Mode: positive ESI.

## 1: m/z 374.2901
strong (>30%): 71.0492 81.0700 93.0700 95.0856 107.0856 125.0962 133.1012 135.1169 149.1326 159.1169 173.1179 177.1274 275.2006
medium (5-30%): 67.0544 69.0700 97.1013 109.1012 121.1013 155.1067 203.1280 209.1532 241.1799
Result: Ion C20H40NO5+, likely [M+NH4]+ of C20H36O5; structure open. Eluted at 10.1 min.

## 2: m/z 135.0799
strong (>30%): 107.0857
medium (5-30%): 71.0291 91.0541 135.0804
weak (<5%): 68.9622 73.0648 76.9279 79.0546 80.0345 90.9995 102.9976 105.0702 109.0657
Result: Ion C9H11O+, likely [M+H]+ of C9H10O; structure open. Likely class: Benzene and substituted derivatives. Eluted at 10.2 min.
Possible structures for C9H10O [M+H]+ (probability): 0.15 3,4-Dimethylbenzaldehyde, Cc1ccc(C=O)cc1C; 0.07 2,4-Dimethylbenzaldehyde, Cc1ccc(C=O)c(C)c1; 0.04 3,5-Dimethylbenzaldehyde, Cc1cc(C)cc(C=O)c1; 0.74 not listed

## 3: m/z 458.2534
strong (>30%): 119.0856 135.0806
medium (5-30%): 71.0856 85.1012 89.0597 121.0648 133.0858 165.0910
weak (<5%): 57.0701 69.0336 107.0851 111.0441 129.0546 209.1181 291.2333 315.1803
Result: Tentative composition C26H36NO6+. This spectrum alone may not be enough to confirm it. Eluted at 10.2 min.

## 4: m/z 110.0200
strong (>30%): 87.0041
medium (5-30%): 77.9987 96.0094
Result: Reads as magnesium adduct ion (MgC2H4N3O+). Eluted at 10.2 min.

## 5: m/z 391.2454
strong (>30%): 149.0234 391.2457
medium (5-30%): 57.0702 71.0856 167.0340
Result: Ion C21H36NaO5+, likely [M+Na]+ of C21H36O5; structure open. This ion alone may not settle the call. Eluted at 10.2 min.

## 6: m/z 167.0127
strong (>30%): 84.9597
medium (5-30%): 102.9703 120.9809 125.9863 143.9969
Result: Likely inorganic or metal-containing ion. Eluted at 10.3 min.

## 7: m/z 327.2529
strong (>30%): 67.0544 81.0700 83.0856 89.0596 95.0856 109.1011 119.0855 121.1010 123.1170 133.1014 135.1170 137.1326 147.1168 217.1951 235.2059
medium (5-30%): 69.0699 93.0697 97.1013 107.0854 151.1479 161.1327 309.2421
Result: A weak lead: MG 16:2, C19H34O4, [M+H]+. Eluted at 10.3 min.

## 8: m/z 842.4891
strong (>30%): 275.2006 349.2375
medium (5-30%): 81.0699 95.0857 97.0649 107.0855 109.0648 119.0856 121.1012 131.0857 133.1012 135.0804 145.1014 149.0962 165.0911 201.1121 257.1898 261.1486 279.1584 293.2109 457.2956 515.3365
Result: Tentative composition C43H72NO15+. Eluted at 10.4 min.

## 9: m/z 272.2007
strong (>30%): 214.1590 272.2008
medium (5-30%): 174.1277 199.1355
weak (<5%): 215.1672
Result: Tentative composition C18H26NO+. Eluted at 10.4 min.

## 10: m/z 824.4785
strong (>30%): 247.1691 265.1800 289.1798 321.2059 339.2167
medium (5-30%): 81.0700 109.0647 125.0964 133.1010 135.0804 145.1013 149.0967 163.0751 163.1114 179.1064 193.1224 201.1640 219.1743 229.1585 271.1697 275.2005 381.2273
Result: Ion C43H70NO14+, likely [M+NH4]+ of C43H66O14; structure open. Eluted at 10.4 min.

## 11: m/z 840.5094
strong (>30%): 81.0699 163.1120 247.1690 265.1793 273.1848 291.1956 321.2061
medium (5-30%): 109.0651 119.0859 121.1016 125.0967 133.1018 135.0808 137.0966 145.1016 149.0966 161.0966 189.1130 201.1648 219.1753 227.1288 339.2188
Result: Fragments with one fitting formula: 163.1120 C11H15O+, 145.1016 C11H13+, 81.0699 C6H9+. Eluted at 10.5 min.

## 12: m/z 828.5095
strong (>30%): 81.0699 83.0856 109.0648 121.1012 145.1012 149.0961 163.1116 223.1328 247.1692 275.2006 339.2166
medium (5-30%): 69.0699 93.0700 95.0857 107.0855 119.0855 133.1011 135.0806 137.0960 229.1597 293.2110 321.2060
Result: Tentative composition C43H74NO14+. This ion alone may not settle the call. Eluted at 10.5 min.

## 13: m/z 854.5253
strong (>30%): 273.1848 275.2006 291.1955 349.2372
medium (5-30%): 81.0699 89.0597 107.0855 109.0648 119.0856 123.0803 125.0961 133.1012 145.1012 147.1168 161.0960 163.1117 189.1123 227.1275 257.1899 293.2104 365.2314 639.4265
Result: Tentative composition C45H76NO14+. Eluted at 10.5 min.

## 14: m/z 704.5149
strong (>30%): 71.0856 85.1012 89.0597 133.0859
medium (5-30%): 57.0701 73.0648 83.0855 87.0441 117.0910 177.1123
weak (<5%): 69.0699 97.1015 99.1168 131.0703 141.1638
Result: [M+NH4]+ of C34H70O13; a weak lead is CCCCCCCCCCOCCOCCOCCOCCOCCOCCOCCOCCOCCOCCOCCOCCO or something close to it. Likely class: Organooxygen compounds. Eluted at 10.6 min.
Possible structures for C34H70O13 [M+NH4]+ (probability): 0.58 CCCCCCCCCCOCCOCCOCCOCCOCCOCCOCCOCCOCCOCCOCCOCCO; 0.42 not listed

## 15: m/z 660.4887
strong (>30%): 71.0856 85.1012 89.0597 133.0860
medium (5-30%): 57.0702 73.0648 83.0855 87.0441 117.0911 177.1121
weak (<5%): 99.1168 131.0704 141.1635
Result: [M+NH4]+ of C32H66O12; a weak lead is CCCCCCCCCCOCCOCCOCCOCCOCCOCCOCCOCCOCCOCCOCCO or something close to it. Likely class: Organooxygen compounds. Eluted at 10.6 min.
Possible structures for C32H66O12 [M+NH4]+ (probability): 0.61 CCCCCCCCCCOCCOCCOCCOCCOCCOCCOCCOCCOCCOCCOCCO; 0.39 not listed

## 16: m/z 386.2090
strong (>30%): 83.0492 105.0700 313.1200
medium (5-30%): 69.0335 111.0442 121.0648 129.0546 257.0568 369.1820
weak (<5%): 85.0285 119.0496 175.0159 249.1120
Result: Ranked ion formulas (unconfirmed): C19H33NO5P+, score 0.88. Fragments with one fitting formula: 121.0648 C8H9O+, 105.0700 C8H9+, 83.0492 C5H7O+. Eluted at 10.6 min.

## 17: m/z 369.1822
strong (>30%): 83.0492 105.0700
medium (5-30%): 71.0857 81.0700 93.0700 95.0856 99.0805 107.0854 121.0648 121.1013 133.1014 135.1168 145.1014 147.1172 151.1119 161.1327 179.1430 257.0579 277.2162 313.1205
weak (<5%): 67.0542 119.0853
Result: Ranked ion formulas (unconfirmed): C19H30O5P+, score 0.75. If right, neutral C19H29O5P, [M+H]+. Precursor loses C4H8 to 313.1205. Fragments with one fitting formula: 121.0648 C8H9O+, 105.0700 C8H9+, 83.0492 C5H7O+. Eluted at 10.6 min.

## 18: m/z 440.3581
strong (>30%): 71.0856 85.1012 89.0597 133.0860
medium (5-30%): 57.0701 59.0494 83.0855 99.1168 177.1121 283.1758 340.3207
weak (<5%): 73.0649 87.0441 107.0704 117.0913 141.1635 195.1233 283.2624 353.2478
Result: [M+NH4]+ of C22H46O7; a weak lead is CCCCCCCCCCOCCOCCOCCOCCOCCOCCO or something close to it. Likely class: Organooxygen compounds. Eluted at 10.6 min.
Possible structures for C22H46O7 [M+NH4]+ (probability): 0.63 CCCCCCCCCCOCCOCCOCCOCCOCCOCCO; 0.06 CC(C)CCCCCCCOCCOCCOCCOCCOCCOCCO; 0.31 not listed

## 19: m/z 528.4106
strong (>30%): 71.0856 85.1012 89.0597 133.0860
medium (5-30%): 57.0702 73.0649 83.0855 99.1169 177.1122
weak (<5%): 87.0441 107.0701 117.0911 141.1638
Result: [M+NH4]+ of C26H54O9; probably CCCCCCCCCCOCCOCCOCCOCCOCCOCCOCCOCCO or a near isomer. Likely class: Organooxygen compounds. Eluted at 10.6 min.
Possible structures for C26H54O9 [M+NH4]+ (probability): 0.71 CCCCCCCCCCOCCOCCOCCOCCOCCOCCOCCOCCO; 0.29 not listed

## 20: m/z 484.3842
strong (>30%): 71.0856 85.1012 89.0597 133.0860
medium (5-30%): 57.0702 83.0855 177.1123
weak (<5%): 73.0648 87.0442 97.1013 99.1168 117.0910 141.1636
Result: [M+NH4]+ of C24H50O8; a weak lead is CCCCCCCCCCOCCOCCOCCOCCOCCOCCOCCO or something close to it. Likely class: Organooxygen compounds. Eluted at 10.6 min.
Possible structures for C24H50O8 [M+NH4]+ (probability): 0.67 CCCCCCCCCCOCCOCCOCCOCCOCCOCCOCCO; 0.33 not listed

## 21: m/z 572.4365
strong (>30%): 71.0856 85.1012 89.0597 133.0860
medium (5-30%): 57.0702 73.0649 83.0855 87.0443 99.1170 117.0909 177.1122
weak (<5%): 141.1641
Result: [M+NH4]+ of C28H58O10; a weak lead is CCCCCCCCCCOCCOCCOCCOCCOCCOCCOCCOCCOCCO or something close to it. Likely class: Organooxygen compounds. Eluted at 10.7 min.
Possible structures for C28H58O10 [M+NH4]+ (probability): 0.54 CCCCCCCCCCOCCOCCOCCOCCOCCOCCOCCOCCOCCO; 0.04 CC(C)CCCCCCCOCCOCCOCCOCCOCCOCCOCCOCCOCCO; 0.42 not listed

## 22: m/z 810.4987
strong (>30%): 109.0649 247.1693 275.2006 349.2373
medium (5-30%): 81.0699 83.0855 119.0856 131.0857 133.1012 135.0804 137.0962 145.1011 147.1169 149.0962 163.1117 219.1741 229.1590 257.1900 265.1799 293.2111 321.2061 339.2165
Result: Ion C43H72NO13+, likely [M+NH4]+ of C43H68O13; structure open. Eluted at 10.7 min.

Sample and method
Sample origin: Arabidopsis thaliana
Mass spectrometer: Q Exactive
Study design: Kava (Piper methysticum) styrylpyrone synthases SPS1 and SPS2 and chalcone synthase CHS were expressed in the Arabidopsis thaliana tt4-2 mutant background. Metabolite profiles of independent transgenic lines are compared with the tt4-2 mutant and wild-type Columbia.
Genotype: tt4-2 mutant expressing kava SPS2
Dataset: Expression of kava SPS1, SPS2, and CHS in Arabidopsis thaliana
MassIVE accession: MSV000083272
